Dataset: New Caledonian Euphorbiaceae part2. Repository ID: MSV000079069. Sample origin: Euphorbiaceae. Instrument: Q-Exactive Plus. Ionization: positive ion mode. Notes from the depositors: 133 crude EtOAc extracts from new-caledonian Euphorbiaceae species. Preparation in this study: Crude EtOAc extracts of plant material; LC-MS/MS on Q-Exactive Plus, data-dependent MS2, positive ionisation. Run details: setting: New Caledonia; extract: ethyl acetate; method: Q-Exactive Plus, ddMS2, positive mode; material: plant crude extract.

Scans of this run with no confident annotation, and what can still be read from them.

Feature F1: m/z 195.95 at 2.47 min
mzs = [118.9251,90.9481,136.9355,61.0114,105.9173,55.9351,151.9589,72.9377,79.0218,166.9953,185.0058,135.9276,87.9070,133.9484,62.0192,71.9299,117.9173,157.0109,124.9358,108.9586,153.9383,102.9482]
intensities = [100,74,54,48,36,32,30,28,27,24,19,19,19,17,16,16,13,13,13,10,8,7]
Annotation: Likely inorganic or metal-containing ion.

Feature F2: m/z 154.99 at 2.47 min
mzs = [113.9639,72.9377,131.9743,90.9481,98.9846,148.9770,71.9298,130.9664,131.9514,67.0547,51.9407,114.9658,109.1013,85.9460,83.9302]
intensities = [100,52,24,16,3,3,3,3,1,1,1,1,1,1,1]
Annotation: Likely inorganic or metal-containing ion.

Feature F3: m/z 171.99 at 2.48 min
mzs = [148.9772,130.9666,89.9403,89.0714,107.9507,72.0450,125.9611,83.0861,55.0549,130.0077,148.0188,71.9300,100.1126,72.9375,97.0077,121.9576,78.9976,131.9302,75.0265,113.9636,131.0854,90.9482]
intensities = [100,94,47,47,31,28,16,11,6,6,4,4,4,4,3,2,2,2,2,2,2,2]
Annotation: Likely inorganic or metal-containing ion.

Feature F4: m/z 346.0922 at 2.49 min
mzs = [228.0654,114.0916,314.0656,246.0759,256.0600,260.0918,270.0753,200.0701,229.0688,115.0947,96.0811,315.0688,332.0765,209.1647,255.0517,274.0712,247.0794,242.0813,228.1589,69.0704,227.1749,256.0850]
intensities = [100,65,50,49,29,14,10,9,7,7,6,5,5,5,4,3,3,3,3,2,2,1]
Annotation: Low-mass fragments fit 114.0916 C6H12NO+, 96.0811 C6H10N+. No confident formula. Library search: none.

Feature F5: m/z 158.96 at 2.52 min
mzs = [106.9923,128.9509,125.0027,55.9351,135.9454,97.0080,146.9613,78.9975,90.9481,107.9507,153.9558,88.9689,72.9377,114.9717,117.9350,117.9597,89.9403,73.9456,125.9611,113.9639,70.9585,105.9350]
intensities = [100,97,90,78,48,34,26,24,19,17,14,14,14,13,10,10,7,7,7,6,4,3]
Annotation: Likely inorganic or metal-containing ion.

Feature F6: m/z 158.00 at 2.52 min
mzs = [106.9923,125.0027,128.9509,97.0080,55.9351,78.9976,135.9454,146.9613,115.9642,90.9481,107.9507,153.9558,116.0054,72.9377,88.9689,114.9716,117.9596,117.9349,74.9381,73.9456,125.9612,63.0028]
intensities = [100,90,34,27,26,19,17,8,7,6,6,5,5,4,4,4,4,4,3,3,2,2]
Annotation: Likely inorganic or metal-containing ion.

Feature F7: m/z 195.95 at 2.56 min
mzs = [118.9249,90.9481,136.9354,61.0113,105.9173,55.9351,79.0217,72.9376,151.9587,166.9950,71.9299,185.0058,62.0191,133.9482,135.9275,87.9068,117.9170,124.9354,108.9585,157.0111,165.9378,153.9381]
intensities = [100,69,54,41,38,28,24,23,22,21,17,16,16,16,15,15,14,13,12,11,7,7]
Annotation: Likely inorganic or metal-containing ion.

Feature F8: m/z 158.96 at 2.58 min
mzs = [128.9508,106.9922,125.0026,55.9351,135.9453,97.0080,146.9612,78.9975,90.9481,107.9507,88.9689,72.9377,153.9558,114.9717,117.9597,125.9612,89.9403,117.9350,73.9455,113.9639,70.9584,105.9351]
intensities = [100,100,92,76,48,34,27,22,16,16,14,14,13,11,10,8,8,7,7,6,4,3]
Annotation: Likely inorganic or metal-containing ion.

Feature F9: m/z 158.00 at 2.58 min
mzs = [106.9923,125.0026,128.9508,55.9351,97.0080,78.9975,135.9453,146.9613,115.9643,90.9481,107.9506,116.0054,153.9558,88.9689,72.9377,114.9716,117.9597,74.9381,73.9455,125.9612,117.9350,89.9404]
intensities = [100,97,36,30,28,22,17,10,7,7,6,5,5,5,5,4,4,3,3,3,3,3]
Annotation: Likely inorganic or metal-containing ion.

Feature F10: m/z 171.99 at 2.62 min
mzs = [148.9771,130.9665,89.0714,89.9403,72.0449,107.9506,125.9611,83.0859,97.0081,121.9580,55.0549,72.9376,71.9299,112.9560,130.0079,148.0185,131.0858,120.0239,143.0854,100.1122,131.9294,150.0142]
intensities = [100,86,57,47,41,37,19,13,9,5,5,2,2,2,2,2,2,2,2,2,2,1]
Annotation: Likely inorganic or metal-containing ion.

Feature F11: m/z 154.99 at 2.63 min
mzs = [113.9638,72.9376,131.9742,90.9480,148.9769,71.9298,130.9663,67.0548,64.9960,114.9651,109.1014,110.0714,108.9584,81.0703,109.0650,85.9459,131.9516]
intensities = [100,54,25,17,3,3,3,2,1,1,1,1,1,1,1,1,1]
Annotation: Likely inorganic or metal-containing ion.

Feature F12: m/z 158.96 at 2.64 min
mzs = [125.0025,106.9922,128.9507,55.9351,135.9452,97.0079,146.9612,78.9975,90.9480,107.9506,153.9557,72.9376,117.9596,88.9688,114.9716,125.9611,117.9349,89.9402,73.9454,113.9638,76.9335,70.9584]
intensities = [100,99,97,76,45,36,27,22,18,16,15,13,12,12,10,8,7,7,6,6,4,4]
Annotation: Likely inorganic or metal-containing ion.

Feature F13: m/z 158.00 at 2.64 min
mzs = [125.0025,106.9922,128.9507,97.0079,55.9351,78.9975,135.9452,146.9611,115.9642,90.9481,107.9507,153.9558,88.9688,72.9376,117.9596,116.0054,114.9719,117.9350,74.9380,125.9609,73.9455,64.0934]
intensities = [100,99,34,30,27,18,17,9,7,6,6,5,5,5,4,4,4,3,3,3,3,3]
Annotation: Likely inorganic or metal-containing ion.

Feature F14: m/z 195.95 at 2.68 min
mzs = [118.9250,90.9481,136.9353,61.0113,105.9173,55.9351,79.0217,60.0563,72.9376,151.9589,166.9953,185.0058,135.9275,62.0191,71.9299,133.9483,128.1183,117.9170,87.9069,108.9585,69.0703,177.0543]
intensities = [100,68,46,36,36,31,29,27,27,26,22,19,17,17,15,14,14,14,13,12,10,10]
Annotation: Likely inorganic or metal-containing ion.

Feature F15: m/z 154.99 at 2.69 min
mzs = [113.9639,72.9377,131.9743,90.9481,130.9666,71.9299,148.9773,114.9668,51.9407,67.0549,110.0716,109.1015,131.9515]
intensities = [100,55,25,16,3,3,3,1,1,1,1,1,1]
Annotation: Likely inorganic or metal-containing ion.

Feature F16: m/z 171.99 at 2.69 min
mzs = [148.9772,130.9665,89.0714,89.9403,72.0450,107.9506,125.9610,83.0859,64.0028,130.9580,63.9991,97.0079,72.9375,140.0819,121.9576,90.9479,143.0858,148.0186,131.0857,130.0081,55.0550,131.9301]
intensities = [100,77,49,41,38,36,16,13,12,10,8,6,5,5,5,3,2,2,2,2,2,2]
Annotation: Likely inorganic or metal-containing ion.

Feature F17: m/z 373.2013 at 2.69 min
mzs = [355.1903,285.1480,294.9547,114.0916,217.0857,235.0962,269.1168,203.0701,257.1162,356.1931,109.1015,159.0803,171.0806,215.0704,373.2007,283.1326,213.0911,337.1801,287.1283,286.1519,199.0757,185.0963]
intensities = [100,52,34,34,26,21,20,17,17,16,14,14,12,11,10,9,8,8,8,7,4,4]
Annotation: Low-mass fragments fit 114.0916 C6H12NO+, 109.1015 C8H13+. No confident formula. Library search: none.

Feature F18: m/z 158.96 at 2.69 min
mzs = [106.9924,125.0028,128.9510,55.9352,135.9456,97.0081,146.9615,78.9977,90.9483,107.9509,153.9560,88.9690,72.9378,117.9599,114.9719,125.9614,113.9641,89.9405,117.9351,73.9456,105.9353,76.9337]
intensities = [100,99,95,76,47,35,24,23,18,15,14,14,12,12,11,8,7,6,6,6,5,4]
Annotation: Likely inorganic or metal-containing ion.

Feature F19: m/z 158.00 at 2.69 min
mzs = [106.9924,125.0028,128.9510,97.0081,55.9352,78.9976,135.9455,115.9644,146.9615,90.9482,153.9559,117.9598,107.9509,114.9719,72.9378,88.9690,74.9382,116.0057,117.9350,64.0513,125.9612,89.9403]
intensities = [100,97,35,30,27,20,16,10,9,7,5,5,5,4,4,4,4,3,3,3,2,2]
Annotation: Likely inorganic or metal-containing ion.

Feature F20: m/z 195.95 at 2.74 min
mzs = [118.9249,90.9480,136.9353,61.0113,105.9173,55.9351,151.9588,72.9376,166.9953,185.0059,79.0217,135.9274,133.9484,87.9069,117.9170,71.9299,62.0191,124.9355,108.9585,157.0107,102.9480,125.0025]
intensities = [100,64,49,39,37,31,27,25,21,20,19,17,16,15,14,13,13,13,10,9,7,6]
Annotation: Likely inorganic or metal-containing ion.

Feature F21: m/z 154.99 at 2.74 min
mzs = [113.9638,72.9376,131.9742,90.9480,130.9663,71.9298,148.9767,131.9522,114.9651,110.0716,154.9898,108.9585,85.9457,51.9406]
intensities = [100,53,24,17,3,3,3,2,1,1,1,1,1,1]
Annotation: Likely inorganic or metal-containing ion.

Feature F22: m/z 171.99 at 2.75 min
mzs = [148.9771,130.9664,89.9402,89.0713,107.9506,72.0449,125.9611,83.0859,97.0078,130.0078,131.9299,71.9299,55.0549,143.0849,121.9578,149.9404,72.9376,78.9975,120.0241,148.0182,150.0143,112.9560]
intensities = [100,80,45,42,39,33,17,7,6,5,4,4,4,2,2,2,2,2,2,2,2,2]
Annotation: Likely inorganic or metal-containing ion.
